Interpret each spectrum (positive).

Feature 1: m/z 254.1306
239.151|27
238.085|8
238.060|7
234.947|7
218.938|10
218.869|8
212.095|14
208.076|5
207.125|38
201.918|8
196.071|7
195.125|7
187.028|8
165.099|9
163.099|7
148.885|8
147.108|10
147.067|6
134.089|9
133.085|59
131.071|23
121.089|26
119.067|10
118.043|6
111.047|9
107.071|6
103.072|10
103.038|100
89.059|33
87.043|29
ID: Formula: undetermined. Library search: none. tR 1.9 min.

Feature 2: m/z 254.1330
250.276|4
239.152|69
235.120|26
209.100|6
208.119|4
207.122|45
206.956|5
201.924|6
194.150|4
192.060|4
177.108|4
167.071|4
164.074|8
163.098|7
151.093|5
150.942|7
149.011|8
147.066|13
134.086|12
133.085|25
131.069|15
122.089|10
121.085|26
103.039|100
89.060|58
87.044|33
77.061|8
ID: Reads as magnesium adduct ion (MgC8H21N3O3Na+). tR 1.9 min.

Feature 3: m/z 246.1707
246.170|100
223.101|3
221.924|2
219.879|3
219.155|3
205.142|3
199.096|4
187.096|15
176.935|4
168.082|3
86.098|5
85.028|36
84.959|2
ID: Ion formula probably C12H24NO4+. tR 2.1 min.
Peaks:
  85.028 C4H5O2+
  187.096 C9H15O4+ (loss of C3H9N)
  205.142 C10H21O4+ (loss of C2H3N)
  246.170 precursor

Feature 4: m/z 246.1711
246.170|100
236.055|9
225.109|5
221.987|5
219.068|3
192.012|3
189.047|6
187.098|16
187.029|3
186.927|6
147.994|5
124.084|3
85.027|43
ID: Composition C12H24NO4+; not identified further. This scan alone may not settle the call. tR 2.1 min.

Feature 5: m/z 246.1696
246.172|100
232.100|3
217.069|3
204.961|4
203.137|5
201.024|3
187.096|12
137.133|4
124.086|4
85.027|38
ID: Mass differences fit C3H9N to 187.096. Small ions: 137.133 C10H17+, 124.086 C6H10N3+. Formula: undetermined. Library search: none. tR 2.1 min.

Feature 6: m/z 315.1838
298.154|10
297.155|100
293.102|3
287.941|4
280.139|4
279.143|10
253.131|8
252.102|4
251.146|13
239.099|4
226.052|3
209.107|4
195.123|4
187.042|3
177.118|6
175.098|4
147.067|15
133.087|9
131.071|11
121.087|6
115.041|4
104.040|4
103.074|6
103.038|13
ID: Reads as magnesium adduct ion (MgC15H31O3S+). tR 2.2 min.

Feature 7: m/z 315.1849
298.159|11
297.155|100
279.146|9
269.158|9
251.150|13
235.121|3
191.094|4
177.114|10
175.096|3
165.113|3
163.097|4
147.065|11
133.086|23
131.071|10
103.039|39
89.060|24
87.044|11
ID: Reads as magnesium adduct ion (MgC15H31O3S+). tR 2.2 min.

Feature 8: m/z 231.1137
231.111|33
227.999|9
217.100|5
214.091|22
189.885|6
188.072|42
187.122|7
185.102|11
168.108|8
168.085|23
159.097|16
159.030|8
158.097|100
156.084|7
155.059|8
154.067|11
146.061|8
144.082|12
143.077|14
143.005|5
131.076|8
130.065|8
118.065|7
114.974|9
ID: Composition C13H15N2O2+; not identified further. This scan alone may not settle the call. tR 2.2 min.

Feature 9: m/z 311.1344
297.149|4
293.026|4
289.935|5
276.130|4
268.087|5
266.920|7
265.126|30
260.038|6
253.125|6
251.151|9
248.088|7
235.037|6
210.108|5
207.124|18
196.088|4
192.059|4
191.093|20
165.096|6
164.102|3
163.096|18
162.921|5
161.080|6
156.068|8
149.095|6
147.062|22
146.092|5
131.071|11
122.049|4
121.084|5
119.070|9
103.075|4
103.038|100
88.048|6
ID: Ion formula probably C12H23O9+. tR 2.2 min.
Candidates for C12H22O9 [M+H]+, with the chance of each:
  COC(=O)OCCOCCOCCOCCOC(=O)OC (0.15)
  not listed (0.85)
Peaks:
  103.038 C4H7O3+
  103.075 C5H11O2+
  119.070 C5H11O3+
  131.071 C6H11O3+
  149.095 C10H13O+
  161.080 C7H13O4+
  163.096 C7H15O4+
  265.126 C11H21O7+ (loss of CH2O2)

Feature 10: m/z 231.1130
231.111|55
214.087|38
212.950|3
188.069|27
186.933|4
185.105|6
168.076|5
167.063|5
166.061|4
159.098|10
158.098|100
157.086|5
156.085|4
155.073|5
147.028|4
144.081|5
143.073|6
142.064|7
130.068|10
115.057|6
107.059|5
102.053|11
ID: Mass differences fit NH3 to 214.087. Small ions: 142.064 C10H8N+. Formula: undetermined. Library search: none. tR 2.2 min.

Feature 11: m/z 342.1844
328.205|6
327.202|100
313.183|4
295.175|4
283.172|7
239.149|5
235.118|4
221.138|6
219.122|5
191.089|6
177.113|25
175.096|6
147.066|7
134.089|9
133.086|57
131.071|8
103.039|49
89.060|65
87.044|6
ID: Reads as magnesium adduct ion (MgC18H28N3S+). tR 2.4 min.

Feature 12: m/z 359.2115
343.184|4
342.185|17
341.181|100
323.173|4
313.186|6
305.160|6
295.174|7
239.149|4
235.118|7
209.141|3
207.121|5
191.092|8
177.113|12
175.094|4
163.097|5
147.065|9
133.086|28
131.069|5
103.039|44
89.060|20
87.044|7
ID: Reads as magnesium adduct ion (MgC17H35O4S+). tR 2.4 min.

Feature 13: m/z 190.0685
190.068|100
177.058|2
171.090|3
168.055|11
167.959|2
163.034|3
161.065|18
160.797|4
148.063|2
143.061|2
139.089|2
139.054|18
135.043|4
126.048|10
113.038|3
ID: Small ions: 113.038 C9H5+. Formula: undetermined. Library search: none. tR 2.4 min.

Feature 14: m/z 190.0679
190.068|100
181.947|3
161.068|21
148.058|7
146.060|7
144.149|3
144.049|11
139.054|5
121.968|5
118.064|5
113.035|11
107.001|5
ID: Mass differences fit C2H2O to 148.058. Formula: undetermined. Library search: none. tR 2.4 min.

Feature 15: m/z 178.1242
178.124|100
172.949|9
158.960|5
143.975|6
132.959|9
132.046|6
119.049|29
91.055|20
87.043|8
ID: Small ions: 91.055 C7H7+. Possible markers: 91.055 (benzyl or tropylium). Formula: undetermined. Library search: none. tR 2.5 min.

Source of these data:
Source: Homo sapiens
Mass spectrometer: maXis impact HD
Method: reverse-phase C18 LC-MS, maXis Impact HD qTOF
Material: stool (fecal swab)
Extract: 90% ethanol-water
Study: American Gut Phase 1 - Metabolomics
Accession: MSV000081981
